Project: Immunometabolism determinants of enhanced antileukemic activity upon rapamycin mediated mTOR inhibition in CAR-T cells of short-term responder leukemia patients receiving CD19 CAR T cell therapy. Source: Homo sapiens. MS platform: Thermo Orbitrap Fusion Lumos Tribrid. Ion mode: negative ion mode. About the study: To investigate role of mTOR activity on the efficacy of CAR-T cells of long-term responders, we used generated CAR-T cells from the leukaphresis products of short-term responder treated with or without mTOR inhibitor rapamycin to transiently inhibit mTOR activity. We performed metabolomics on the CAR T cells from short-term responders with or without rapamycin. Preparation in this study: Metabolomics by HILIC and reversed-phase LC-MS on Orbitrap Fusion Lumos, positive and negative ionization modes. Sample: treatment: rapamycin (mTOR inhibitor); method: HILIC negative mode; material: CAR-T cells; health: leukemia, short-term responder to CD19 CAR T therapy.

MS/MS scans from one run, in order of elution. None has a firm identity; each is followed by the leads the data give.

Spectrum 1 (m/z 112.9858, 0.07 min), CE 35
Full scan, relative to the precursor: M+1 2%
41.0030 133
68.9955 999 CF3- (CO2 lost)
Interpretation: Likely Trifluoroacetic acid, O=C(O)C(F)(F)F (C2HF3O2, [M-H]-). Likely class: Carboxylic acids and derivatives. This scan alone may not settle the call.
Structure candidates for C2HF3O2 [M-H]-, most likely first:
- Trifluoroacetic acid, O=C(O)C(F)(F)F 0.78
- none of these 0.22

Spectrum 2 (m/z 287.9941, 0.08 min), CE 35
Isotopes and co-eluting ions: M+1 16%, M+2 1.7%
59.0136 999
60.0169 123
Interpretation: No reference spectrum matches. Formula candidates: C8H8N3O5P2- 0.08. Fragments with one fitting formula: 59.0136 C2H3O2-.

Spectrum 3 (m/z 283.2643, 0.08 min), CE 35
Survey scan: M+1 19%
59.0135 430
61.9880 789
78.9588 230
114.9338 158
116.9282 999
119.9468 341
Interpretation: The ion is C18H35O2-. This scan alone may not settle the call. Much of the strong signal is not assigned to this ion.

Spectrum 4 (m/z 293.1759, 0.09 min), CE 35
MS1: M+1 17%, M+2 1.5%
59.0136 41 C2H3O2-
61.9881 75
71.0136 143 C3H3O2-
96.9598 168
99.0085 34
116.9283 31
136.0890 447 C9H12O-•
177.0917 65 C11H13O2-
192.1151 266 C12H16O2-•
193.1593 556 C13H21O-
205.1229 53 C13H17O2- (C4H8O2 lost)
220.1465 487 C14H20O2-•
221.1542 999 C14H21O2- (C3H4O2 lost)
236.1050 478 C13H16O4-•
249.1857 117 C16H25O2- (CO2 lost)
293.1760 90 precursor
Interpretation: [M-H]- of C17H26O4; probably CC(C)(C)C1=CC(O)(CCC(=O)O)C=C(C(C)(C)C)C1=O or a near isomer. Likely class: Prenol lipids.
Structure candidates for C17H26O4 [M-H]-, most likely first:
- CC(C)(C)C1=CC(O)(CCC(=O)O)C=C(C(C)(C)C)C1=O 0.45
- none of these 0.55

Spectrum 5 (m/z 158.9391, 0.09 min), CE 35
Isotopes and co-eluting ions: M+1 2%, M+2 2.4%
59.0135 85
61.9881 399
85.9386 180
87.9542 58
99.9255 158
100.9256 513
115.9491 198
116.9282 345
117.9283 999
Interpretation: Likely inorganic or metal-containing ion.

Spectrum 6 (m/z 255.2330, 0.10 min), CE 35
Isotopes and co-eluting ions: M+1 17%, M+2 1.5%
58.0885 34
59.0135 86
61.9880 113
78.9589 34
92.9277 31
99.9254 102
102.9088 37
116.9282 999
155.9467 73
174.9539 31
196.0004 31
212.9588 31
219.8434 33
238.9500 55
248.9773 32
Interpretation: Tentative composition C16H31O2-. Much of the strong signal is not assigned to this ion.

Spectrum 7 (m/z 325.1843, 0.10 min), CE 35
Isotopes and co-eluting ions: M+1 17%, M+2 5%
59.0136 158 C2H3O2-
61.9881 67
146.9655 29
170.0040 36
183.0117 921 C8H7O3S-
184.0195 123 C8H8O3S-•
197.0273 374 C9H9O3S-
198.0352 129 C9H10O3S-•
325.1839 999 precursor
Interpretation: [M-H]- of C18H30O3S; a weak lead is 4-dodecan-6-ylbenzenesulfonic acid, CCCCCCC(CCCCC)c1ccc(S(=O)(=O)O)cc1 or something close to it. Likely class: Benzene and substituted derivatives.
Structure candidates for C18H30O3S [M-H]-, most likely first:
- 4-dodecan-3-ylbenzenesulfonic acid, CCCCCCCCCC(CC)c1ccc(S(=O)(=O)O)cc1 0.30
- 4-dodecan-2-ylbenzenesulfonic acid, CCCCCCCCCCC(C)c1ccc(S(=O)(=O)O)cc1 0.09
- 4-dodecan-6-ylbenzenesulfonic acid, CCCCCCC(CCCCC)c1ccc(S(=O)(=O)O)cc1 0.03
- 4-(4,6,8-trimethylnonan-3-yl)benzenesulfonic acid, CCC(c1ccc(S(=O)(=O)O)cc1)C(C)CC(C)CC(C)C 0.03
- none of these 0.55

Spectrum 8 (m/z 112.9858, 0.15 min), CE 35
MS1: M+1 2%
41.0029 87
68.9955 999 CF3- (CO2 lost)
Interpretation: [M-H]- of C2HF3O2; a weak lead is Trifluoroacetic acid, O=C(O)C(F)(F)F or something close to it.
Structure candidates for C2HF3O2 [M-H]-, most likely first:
- Trifluoroacetic acid, O=C(O)C(F)(F)F 0.49
- none of these 0.51

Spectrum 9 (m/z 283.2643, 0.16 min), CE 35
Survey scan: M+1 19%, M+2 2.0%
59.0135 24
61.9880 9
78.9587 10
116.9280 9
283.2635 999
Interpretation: The ion is C18H35O2-.

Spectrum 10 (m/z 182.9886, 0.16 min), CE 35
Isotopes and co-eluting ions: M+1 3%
68.9955 999 CF3-
112.9853 374 C2F3O2- (CHF3 lost)
Interpretation: The ion is C3HF6O2-. This scan alone may not settle the call.

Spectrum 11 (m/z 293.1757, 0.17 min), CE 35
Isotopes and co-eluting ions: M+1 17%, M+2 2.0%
59.0136 32
61.9880 47
71.0136 137 C3H3O2-
96.9598 183
136.0889 378 C9H12O-•
177.0917 67 C11H13O2-
192.1151 248 C12H16O2-•
193.1593 493 C13H21O-
205.1229 58 C13H17O2- (C4H8O2 lost)
220.1464 445 C14H20O2-•
221.1541 999 C14H21O2- (C3H4O2 lost)
236.1049 467 C13H16O4-•
249.1855 105 C16H25O2- (CO2 lost)
293.1762 109 precursor
Interpretation: [M-H]- of C17H26O4; probably CC(C)(C)C1=CC(O)(CCC(=O)O)C=C(C(C)(C)C)C1=O or a near isomer. Likely class: Prenol lipids.
Structure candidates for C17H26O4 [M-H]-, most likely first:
- CC(C)(C)C1=CC(O)(CCC(=O)O)C=C(C(C)(C)C)C1=O 0.45
- none of these 0.55

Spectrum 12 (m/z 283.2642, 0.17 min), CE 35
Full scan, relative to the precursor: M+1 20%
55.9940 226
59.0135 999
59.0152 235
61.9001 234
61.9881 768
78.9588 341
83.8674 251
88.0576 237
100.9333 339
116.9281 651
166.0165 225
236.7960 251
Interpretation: The ion is C18H35O2-. Much of the strong signal is not assigned to this ion.

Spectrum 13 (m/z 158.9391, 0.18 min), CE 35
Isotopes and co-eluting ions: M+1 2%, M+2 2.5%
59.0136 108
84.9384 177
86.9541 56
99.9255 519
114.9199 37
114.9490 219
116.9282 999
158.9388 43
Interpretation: Likely inorganic or metal-containing ion.

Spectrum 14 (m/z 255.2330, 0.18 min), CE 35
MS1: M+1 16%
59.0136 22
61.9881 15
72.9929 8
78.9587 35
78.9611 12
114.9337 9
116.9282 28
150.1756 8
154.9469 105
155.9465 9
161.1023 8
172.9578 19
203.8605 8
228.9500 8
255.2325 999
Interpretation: Tentative composition C16H31O2-.

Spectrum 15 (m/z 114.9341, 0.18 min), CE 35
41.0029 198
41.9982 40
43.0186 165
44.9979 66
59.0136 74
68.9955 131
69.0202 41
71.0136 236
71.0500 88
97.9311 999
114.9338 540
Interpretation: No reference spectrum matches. Formula: undetermined. The spectrum may be mixed.

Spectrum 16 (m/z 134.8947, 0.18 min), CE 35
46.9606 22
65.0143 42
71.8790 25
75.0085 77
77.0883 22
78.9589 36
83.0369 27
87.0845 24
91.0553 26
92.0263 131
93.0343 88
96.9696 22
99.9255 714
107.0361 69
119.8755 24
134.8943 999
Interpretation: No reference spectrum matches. Formula: undetermined.

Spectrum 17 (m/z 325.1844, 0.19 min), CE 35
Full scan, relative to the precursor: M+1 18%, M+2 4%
59.0137 139 C2H3O2-
61.9882 47
79.9572 27
170.0042 32
183.0118 902 C8H7O3S-
184.0197 155 C8H8O3S-•
197.0274 339 C9H9O3S-
198.0352 116 C9H10O3S-•
325.1839 999 precursor
Interpretation: [M-H]- of C18H30O3S; a weak lead is 4-dodecan-6-ylbenzenesulfonic acid, CCCCCCC(CCCCC)c1ccc(S(=O)(=O)O)cc1 or something close to it.
Structure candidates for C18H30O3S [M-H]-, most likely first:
- 4-dodecan-3-ylbenzenesulfonic acid, CCCCCCCCCC(CC)c1ccc(S(=O)(=O)O)cc1 0.30
- 4-dodecan-2-ylbenzenesulfonic acid, CCCCCCCCCCC(C)c1ccc(S(=O)(=O)O)cc1 0.09
- 4-dodecan-6-ylbenzenesulfonic acid, CCCCCCC(CCCCC)c1ccc(S(=O)(=O)O)cc1 0.03
- 4-(4,6,8-trimethylnonan-3-yl)benzenesulfonic acid, CCC(c1ccc(S(=O)(=O)O)cc1)C(C)CC(C)CC(C)C 0.03
- none of these 0.55

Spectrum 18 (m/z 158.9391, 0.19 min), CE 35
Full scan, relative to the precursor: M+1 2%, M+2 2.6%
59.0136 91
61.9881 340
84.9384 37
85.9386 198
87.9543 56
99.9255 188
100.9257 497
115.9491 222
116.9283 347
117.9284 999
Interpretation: Likely inorganic or metal-containing ion.

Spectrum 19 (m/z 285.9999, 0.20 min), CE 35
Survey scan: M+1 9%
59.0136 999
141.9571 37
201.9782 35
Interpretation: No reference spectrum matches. Formula candidates: C6H10ClN3O6P- 0.18. Fragments with one fitting formula: 59.0136 C2H3O2-.

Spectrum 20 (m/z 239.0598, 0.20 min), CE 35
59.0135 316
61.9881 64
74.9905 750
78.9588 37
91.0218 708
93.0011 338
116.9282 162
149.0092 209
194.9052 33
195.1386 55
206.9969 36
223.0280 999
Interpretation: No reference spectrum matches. Formula candidates: C8H15O6S- 0.77. If right, neutral C8H16O6S, [M-H]-. Assuming C8H15O6S-: main product ions: 223.0280 C7H11O6S-, 149.0092 C4H5O6-, 93.0011 C2H5O2S-, 91.0218 C3H7OS-, 74.9905 C2H3OS-, 59.0135 C2H3O2-. Precursor loses C6H10O4 to 93.0011.

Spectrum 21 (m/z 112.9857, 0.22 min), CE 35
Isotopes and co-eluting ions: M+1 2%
41.0030 71
68.9955 999 CF3- (CO2 lost)
Interpretation: [M-H]- of C2HF3O2; a weak lead is Trifluoroacetic acid, O=C(O)C(F)(F)F or something close to it. Likely class: Carboxylic acids and derivatives.
Structure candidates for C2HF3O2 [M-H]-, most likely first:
- Trifluoroacetic acid, O=C(O)C(F)(F)F 0.49
- none of these 0.51

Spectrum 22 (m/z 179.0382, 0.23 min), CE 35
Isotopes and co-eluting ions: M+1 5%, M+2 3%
59.0135 999 C2H3O2-
78.9588 277
92.0265 51
96.9693 218
Interpretation: Tentative composition C6H11O4S-.
